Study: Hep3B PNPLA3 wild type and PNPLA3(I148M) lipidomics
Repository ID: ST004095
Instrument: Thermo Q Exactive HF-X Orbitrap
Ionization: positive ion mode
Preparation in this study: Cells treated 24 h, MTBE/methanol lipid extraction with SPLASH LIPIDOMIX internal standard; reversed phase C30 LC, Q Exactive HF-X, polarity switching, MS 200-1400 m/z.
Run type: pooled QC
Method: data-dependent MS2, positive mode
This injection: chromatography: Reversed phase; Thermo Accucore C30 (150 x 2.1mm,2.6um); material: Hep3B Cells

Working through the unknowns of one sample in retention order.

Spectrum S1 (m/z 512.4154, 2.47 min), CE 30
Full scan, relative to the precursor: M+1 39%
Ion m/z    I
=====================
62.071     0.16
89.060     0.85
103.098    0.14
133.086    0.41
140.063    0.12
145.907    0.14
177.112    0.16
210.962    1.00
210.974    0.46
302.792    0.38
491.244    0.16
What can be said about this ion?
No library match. Formula: undetermined.

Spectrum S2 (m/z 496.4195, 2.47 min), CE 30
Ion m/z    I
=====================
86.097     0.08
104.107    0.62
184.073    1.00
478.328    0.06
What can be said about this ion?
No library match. Formula: undetermined. The spectrum may be mixed.

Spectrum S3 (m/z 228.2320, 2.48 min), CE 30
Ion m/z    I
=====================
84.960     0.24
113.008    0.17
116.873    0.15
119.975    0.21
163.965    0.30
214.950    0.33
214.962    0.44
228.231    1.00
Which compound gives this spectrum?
Tentative composition C14H30NO+. This spectrum alone may not be enough to confirm it. Much of the strong signal is not assigned to this ion. The spectrum may be mixed.

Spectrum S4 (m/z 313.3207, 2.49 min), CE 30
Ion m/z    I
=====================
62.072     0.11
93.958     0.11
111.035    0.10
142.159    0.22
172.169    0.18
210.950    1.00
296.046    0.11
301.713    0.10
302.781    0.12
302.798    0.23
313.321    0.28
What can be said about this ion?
Tentative composition C19H41N2O+. This spectrum alone may not be enough to confirm it. Much of the strong signal is not assigned to this ion. The spectrum may be mixed.

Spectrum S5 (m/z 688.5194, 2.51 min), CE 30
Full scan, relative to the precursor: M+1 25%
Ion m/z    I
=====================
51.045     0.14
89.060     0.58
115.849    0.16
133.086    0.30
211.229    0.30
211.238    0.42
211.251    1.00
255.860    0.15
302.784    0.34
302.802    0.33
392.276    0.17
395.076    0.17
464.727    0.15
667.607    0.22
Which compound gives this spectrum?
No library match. Formula: undetermined.

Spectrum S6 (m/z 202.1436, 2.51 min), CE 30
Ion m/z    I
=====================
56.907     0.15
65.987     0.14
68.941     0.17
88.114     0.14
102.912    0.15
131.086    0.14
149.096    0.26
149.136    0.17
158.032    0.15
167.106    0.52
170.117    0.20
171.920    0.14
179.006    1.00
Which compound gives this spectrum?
Tentative composition C10H20NO3+. This spectrum alone may not be enough to confirm it. The spectrum may be mixed.

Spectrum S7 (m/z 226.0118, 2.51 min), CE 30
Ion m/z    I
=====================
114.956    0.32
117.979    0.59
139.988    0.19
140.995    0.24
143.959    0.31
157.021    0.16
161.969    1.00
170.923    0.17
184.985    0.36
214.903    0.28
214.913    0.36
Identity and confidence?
Likely inorganic or metal-containing ion. The spectrum may be mixed.

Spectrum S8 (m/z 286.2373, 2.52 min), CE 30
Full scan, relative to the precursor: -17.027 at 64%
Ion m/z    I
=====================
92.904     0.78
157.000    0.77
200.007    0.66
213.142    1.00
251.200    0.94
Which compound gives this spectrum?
Tentative composition C16H32NO3+. Much of the strong signal is not assigned to this ion.

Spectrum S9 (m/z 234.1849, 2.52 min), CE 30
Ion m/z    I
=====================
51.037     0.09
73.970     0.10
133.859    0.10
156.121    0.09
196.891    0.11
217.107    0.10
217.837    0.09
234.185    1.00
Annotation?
Tentative composition C15H24NO+. The spectrum may be mixed.

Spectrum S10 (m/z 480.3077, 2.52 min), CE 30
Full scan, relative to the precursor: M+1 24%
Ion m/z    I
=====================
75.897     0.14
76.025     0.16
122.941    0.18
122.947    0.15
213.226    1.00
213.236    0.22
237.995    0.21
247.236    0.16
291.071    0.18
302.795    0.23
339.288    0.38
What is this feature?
Tentative composition C23H47NO7P+. Much of the strong signal is not assigned to this ion.

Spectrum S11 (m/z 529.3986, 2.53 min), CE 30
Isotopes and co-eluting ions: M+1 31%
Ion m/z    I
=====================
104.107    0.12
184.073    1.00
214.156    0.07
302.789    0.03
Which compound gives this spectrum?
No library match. Formula candidates: C32H53N2O4+ (score 0.56, explains 63%).

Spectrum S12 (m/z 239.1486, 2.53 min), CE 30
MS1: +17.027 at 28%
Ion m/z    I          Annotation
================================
65.992     0.21
89.060     1.00       C4H9O2+
133.086    0.37       C6H13O3+
214.963    0.42
Which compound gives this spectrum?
Tentatively pentaethylene glycol, OCCOCCOCCOCCOCCO or a related isomer (C10H22O6, [M+H]+).
Possible structures for C10H22O6 [M+H]+ (probability): pentaethylene glycol, OCCOCCOCCOCCOCCO: 39% | other: 61%

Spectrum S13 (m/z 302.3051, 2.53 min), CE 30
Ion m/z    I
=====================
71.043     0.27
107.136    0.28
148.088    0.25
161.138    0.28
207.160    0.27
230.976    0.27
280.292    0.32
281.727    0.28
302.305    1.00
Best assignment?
Tentative composition C18H40NO2+. The spectrum may be mixed.

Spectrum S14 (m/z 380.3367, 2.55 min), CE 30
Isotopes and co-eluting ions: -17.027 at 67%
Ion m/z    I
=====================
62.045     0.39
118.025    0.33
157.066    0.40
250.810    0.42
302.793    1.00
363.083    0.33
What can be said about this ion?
Tentative composition C20H46NO5+. A better scan would help confirm this. Much of the strong signal is not assigned to this ion.

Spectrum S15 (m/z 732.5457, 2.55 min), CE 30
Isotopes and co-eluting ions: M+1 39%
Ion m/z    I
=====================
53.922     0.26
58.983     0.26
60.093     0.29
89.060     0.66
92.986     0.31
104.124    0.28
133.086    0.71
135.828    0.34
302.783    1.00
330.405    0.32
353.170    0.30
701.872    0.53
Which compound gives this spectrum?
Tentative composition C36H78NO13+. Much of the strong signal is not assigned to this ion.

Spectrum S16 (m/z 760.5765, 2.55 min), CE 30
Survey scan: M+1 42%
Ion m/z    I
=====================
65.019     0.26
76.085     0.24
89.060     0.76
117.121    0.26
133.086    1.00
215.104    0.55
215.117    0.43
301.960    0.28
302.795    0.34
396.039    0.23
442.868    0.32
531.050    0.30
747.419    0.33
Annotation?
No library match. Formula: undetermined.

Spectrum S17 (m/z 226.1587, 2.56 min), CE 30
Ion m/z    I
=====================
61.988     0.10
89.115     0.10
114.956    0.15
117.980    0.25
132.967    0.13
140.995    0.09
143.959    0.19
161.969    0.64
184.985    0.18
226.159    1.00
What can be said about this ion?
Likely inorganic or metal-containing ion. The spectrum may be mixed.

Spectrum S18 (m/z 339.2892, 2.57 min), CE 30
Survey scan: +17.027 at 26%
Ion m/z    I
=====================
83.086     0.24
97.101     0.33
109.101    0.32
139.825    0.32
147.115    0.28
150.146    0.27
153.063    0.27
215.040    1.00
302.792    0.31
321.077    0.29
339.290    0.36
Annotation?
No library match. Formula: undetermined.

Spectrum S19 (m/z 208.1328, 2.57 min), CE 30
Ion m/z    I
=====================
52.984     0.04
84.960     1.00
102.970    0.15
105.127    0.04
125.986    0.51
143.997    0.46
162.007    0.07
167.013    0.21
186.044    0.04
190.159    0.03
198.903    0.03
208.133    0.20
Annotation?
Tentative composition C12H18NO2+. This spectrum alone may not be enough to confirm it. Much of the strong signal is not assigned to this ion. The spectrum may be mixed.
